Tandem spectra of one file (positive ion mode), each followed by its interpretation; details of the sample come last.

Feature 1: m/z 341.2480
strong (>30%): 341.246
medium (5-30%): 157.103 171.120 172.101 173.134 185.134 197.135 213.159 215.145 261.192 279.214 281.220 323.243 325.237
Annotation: Unknown. RT = 5.2 min

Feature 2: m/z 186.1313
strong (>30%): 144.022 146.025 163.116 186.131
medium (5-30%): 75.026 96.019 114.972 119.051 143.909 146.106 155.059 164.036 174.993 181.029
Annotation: Unknown. RT = 4.4 min

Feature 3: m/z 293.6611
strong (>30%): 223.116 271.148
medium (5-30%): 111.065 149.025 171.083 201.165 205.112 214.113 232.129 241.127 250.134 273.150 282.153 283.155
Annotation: No confident match or formula. RT = 4.9 min

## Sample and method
Organism or sample type: Mus musculus
Instrument: maXis
This injection: time: 11 months; method: reverse phase C18, ESI positive, maXis Impact HD; genotype: wild type; antibiotics: none; health: NASH, obesity, HCC; extract: ethanol-water (9:1); strain: C57Bl/6; treatment: high-fat diet; material: feces
Project: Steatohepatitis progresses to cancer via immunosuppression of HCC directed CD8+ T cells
